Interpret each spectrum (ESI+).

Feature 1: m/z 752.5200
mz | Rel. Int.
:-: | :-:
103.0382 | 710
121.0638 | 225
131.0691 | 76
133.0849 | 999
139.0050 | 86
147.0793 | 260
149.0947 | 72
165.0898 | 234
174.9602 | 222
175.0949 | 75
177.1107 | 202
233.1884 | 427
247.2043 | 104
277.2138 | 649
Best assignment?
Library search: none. Formula candidates: C39H79NO8PS+, score 0.09. Fragments with one fitting formula: 133.0849 C6H13O3+, 131.0691 C6H11O3+, 121.0638 C8H9O+, 103.0382 C4H7O3+. Retention 791 s.

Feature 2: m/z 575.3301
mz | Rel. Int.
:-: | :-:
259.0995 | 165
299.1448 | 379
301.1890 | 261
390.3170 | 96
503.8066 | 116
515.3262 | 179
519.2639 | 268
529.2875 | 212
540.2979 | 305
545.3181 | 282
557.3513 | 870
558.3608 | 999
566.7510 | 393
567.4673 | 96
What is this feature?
Tentative composition C34H48NaO6+. Some main peaks are unassigned, so the spectrum may be mixed. Retention 799 s.

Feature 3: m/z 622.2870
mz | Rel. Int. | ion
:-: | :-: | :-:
135.0190 | 109 | C5H8ClO2+
227.0275 | 112 | 
282.9861 | 11 | 
419.2187 | 286 | C27H31O4+
441.2490 | 10 | 
492.3061 | 20 | 
511.2185 | 999 | C30H36ClO5+ loss of C6H9NO
511.8231 | 51 | 
587.3544 | 12 | 
603.6121 | 24 | 
604.4276 | 683 | 
605.4283 | 328 | 
622.2852 | 23 | C36H45ClNO6+ precursor
What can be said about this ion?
Likely formula C36H41ClO6 ([M+NH4]+, ion C36H45ClNO6+). Class: Benzene and substituted derivatives. A better scan would help confirm this. Retention 810 s.
Structure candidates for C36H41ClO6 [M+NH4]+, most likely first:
CC(C)(c1ccc(O)cc1)c1ccc(OCC(O)COc2ccc(C(C)(C)c3ccc(OCC(O)CCl)cc3)cc2)cc1 (in silico), p=0.18
none of these, p=0.82

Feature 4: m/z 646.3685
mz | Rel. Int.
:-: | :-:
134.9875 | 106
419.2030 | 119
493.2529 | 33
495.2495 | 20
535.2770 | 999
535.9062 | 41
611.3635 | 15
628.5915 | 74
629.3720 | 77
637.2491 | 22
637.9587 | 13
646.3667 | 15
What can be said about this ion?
Ion formula C39H52NO7+; adduct and structure open. A better scan would help confirm this. Some main peaks are unassigned, so the spectrum may be mixed. Retention 850 s.

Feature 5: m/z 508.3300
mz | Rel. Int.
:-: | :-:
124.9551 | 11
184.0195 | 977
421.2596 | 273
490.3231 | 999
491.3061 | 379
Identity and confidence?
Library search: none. Formula candidates: C25H47N3NaO6+, score 0.18. Retention 956 s.

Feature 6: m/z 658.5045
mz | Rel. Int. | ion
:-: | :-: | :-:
97.1003 | 37 | 
101.0591 | 36 | 
111.1158 | 48 | C8H15+
117.0900 | 109 | C6H13O2+
133.0848 | 999 | C6H13O3+
177.1105 | 199 | C8H17O4+
184.0714 | 41 | 
244.2614 | 246 | C15H34NO+
270.2766 | 296 | C17H36NO+
476.2421 | 41 | 
582.8777 | 33 | 
598.9082 | 57 | 
639.9717 | 52 | 
640.4367 | 296 | 
Which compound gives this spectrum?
Tentative composition C33H72NO11+. Class: Organooxygen compounds. Retention 1077 s.

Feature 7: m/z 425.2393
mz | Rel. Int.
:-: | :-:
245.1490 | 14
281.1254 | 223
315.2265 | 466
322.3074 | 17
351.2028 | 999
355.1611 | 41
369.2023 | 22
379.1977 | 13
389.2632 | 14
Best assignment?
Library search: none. Formula candidates: C25H33N2O4+, score 0.46. Retention 1126 s.

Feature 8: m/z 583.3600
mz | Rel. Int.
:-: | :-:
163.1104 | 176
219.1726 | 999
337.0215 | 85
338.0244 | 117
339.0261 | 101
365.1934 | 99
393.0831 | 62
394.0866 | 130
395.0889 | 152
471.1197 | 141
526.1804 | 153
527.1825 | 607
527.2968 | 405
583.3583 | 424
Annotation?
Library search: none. No confident formula. Precursor loses C4H8 to 527.2968. Fragments with one fitting formula: 163.1104 C11H15O+. Retention 1175 s.

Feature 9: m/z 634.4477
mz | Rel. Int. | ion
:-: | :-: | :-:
184.0024 | 194 | 
259.1422 | 15 | 
335.1985 | 18 | 
491.2397 | 13 | 
493.3664 | 553 | 
494.4351 | 12 | 
508.3701 | 71 | 
529.3519 | 19 | 
573.4594 | 14 | 
574.5175 | 63 | 
599.1130 | 33 | 
616.4132 | 999 | C33H60O10+•
617.4227 | 940 | C33H61O10+ loss of NH3
618.4722 | 20 | 
Annotation?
Likely Nonoxynol-9, CCCCCCCCCc1ccc(OCCOCCOCCOCCOCCOCCOCCOCCOCCO)cc1 (C33H60O10, [M+NH4]+). A better scan would help confirm this. Retention 1242 s.
Structure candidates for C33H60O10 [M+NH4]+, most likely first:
Nonoxynol-9, CCCCCCCCCc1ccc(OCCOCCOCCOCCOCCOCCOCCOCCOCCO)cc1, p=0.74
none of these, p=0.26

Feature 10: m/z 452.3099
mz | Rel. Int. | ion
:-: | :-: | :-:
280.2522 | 35 | 
298.2811 | 299 | 
378.2524 | 11 | 
409.2480 | 28 | 
433.4446 | 13 | 
434.2988 | 999 | C22H45NO5P+ loss of H2O
435.3102 | 302 | 
435.9228 | 16 | 
Which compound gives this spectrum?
Tentatively the lipid LPE O-17:1 (C22H46NO6P, [M+H]+). A better scan would help confirm this. Retention 1265 s.

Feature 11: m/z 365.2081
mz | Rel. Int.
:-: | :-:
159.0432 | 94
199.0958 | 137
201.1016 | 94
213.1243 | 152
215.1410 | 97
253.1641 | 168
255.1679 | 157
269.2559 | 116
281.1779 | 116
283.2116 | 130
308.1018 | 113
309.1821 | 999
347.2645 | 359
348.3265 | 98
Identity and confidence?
Tentative composition C24H29O3+. Retention 1270 s.

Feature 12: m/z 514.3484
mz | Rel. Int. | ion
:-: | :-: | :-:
270.2261 | 130 | 
271.2768 | 39 | 
288.2846 | 42 | 
385.1574 | 49 | 
399.3717 | 38 | 
441.2620 | 999 | C27H37O5+ loss of C4H11N
443.3359 | 62 | 
444.4452 | 28 | 
458.2793 | 35 | 
469.3448 | 27 | 
495.4226 | 32 | 
496.4490 | 90 | 
497.3250 | 422 | 
505.4914 | 128 | 
Best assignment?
Tentative composition C31H48NO5+. Retention 1346 s.

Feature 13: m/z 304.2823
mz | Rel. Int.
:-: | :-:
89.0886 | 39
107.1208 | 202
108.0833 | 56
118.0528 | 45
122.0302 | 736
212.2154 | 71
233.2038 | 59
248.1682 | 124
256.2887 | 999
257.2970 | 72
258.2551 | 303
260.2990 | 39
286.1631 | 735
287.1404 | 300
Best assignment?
Tentative composition C17H38NO3+. Retention 1359 s.

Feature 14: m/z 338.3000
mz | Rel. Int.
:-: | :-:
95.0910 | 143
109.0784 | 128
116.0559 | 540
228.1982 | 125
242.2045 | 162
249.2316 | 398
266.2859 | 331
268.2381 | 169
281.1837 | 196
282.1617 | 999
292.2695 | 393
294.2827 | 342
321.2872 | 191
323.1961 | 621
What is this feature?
Tentative composition C19H41NNaO2+. This ion alone may not settle the call. Some main peaks are unassigned, so the spectrum may be mixed. Retention 1370 s.

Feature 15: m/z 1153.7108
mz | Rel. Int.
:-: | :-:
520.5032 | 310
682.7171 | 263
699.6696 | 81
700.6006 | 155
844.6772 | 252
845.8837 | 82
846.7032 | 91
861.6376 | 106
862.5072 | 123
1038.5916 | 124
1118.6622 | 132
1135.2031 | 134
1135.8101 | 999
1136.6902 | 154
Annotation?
Tentative composition C57H105N2O21+. Retention 1400 s.

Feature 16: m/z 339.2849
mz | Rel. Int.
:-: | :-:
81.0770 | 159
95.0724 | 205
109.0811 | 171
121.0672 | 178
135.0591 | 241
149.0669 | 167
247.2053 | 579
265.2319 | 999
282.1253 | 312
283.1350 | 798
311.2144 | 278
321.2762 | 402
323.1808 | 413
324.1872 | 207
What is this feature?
Tentative composition C21H39O3+. A better scan would help confirm this. Some main peaks are unassigned, so the spectrum may be mixed. Retention 1490 s.

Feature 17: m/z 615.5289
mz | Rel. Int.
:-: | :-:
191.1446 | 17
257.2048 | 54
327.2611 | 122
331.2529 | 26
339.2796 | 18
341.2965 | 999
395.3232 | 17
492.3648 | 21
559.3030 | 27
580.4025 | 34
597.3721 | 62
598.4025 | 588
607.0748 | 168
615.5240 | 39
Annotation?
Tentative composition C40H71O4+. A better scan would help confirm this. Some main peaks are unassigned, so the spectrum may be mixed. Retention 1621 s.

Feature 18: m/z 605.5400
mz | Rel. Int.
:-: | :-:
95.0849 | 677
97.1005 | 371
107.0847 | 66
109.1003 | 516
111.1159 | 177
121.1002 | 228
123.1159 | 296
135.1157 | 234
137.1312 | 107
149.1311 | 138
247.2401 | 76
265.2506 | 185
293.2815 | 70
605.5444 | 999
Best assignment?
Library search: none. Formula candidates: C34H73N2O6+, score 0.18. Fragments with one fitting formula: 149.1311 C11H17+, 137.1312 C10H17+, 135.1157 C10H15+, 123.1159 C9H15+, 121.1002 C9H13+, 111.1159 C8H15+, 109.1003 C8H13+, 107.0847 C8H11+, 97.1005 C7H13+, 95.0849 C7H11+. Retention 1672 s.

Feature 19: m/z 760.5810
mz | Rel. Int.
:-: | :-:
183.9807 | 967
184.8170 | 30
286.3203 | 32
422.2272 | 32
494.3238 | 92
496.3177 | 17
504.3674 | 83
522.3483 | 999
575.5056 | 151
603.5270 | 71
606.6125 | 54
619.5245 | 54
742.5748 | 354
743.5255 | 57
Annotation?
Tentative composition C49H78NO5+. Some main peaks are unassigned, so the spectrum may be mixed. Retention 1697 s.

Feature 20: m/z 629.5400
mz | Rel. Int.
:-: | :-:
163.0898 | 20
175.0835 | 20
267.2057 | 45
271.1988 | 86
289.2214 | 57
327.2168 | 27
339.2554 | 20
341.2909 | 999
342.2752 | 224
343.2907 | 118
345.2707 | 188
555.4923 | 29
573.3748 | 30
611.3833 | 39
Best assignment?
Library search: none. Formula candidates: C36H73N2O6+, score 0.15. Retention 1756 s.

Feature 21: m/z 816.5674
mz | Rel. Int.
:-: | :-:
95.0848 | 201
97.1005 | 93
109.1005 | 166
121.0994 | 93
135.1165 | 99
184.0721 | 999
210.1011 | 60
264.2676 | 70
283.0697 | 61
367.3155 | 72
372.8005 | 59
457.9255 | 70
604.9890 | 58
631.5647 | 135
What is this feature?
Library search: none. No confident formula. Fragments with one fitting formula: 135.1165 C10H15+, 109.1005 C8H13+, 97.1005 C7H13+, 95.0848 C7H11+. Retention 1867 s.

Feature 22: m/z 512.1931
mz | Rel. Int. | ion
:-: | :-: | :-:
126.0006 | 14 | 
138.0051 | 143 | 
144.0176 | 10 | 
168.0015 | 117 | 
186.0289 | 72 | 
204.0796 | 999 | C15H10N+
350.1193 | 80 | C17H20NO7+ loss of C3H14O7
366.1313 | 400 | 
453.4010 | 29 | 
455.2544 | 30 | 
456.3843 | 15 | 
493.5789 | 15 | 
494.5135 | 166 | 
495.4032 | 62 | 
Annotation?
[M+H-H2O]+ of C20H35NO15; a weak lead is globo-H, CC(=O)NC1C(O)OC(CO)C(O)C1OC1OC(CO)C(O)C(O)C1OC1OC(C)C(O)C(O)C1O or something close to it. Class: Organooxygen compounds. A better scan would help confirm this. Retention 2135 s.
Structure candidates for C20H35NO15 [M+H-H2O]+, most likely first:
globo-H, CC(=O)NC1C(O)OC(CO)C(O)C1OC1OC(CO)C(O)C(O)C1OC1OC(C)C(O)C(O)C1O, p=0.28
Glycan Le-X Trisaccharide, CC(=O)NC1C(O)OC(CO)C(OC2OC(CO)C(O)C(O)C2O)C1OC1OC(C)C(O)C(O)C1O, p=0.07
Glycan Le-A Trisaccharide, CC(=O)NC1C(O)OC(CO)C(OC2OC(C)C(O)C(O)C2O)C1OC1OC(CO)C(O)C(O)C1O, p=0.05
none of these, p=0.60

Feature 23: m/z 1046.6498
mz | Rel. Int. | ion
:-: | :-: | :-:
884.6342 | 999 | C47H91NNaO12+ loss of C5H6O6
885.6445 | 584 | C46H93O15+ loss of C6H4NNaO3
1029.8081 | 80 | 
Which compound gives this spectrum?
[M+Na]+ of C52H97NO18; a weak lead is iGb3Cer d18:1/16:0, CCCCCCCCCCCCCC=CC(O)C(COC1OC(CO)C(OC2OC(CO)C(O)C(OC3OC(CO)C(O)C(O)C3O)C2O)C(O)C1O)NC(=O)CCCCCCCCCCCCCCC or something close to it. A better scan would help confirm this. Retention 2137 s.
Structure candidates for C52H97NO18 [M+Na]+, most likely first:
CCCCCCCCCCCCCC=CC(O)C(COC1OC(CO)C(OC2OC(CO)C(OC3OC(CO)C(O)C(O)C3O)C(O)C2O)C(O)C1O)NC(=O)CCCCCCCCCCCCCCC, p=0.08
iGb3Cer d18:1/16:0, CCCCCCCCCCCCCC=CC(O)C(COC1OC(CO)C(OC2OC(CO)C(O)C(OC3OC(CO)C(O)C(O)C3O)C2O)C(O)C1O)NC(=O)CCCCCCCCCCCCCCC, p=0.05
none of these, p=0.87

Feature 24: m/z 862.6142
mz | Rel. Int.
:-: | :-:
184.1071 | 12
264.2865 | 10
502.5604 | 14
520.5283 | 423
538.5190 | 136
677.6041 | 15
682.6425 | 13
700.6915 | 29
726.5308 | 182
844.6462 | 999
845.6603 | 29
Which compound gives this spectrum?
Tentative composition C46H88NO13+. A better scan would help confirm this. Some main peaks are unassigned, so the spectrum may be mixed. Retention 2236 s.

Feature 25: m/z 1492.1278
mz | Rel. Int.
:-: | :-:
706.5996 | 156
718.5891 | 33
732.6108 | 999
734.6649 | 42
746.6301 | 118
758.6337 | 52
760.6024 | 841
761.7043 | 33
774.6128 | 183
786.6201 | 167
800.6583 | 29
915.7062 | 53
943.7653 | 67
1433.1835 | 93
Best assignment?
Tentative composition C82H161N2O16P2+. This ion alone may not settle the call. Some main peaks are unassigned, so the spectrum may be mixed. Retention 2725 s.

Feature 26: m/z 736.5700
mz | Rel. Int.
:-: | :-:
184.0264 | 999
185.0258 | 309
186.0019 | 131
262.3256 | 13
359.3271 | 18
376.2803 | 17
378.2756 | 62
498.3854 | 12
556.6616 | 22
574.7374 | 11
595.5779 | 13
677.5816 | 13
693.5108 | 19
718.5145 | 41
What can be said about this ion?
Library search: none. Formula candidates: C40H84NO6P2+, score 0.35; C40H82NO8S+, score 0.12. Retention 2772 s.

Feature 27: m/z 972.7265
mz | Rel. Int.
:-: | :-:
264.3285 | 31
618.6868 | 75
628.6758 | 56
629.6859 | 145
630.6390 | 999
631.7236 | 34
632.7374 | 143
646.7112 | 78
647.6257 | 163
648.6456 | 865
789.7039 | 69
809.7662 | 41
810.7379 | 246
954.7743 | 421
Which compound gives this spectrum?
Tentative composition C54H102NO13+. A better scan would help confirm this. Retention 3160 s.

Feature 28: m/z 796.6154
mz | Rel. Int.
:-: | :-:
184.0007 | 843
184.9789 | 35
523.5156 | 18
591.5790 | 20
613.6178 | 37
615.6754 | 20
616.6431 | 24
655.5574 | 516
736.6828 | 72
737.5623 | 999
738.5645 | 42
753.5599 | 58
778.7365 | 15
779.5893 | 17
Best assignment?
Tentative composition C46H87NO7P+. Retention 3271 s.

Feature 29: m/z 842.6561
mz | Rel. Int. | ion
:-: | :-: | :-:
184.0219 | 999 | C7H6NO5+
184.9485 | 31 | 
505.2688 | 27 | 
578.3885 | 17 | 
657.6175 | 109 | C47H79N+•
680.7549 | 11 | 
782.7558 | 14 | 
783.6240 | 101 | 
784.6758 | 20 | 
799.5270 | 17 | 
824.4772 | 27 | 
825.5663 | 25 | 
What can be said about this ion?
Tentative composition C48H93NO8P+. Retention 3285 s.

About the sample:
Source: Homo sapiens
Mass spectrometer: LTQ Orbitrap Velos
Preparation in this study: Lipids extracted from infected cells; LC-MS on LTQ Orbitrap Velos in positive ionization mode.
This injection: material: cells; method: lipidomics, positive ionization, LTQ Orbitrap Velos; dose: MOI 5; strain: 2B4; time: 72 h post-infection; treatment: mock infection
Dataset: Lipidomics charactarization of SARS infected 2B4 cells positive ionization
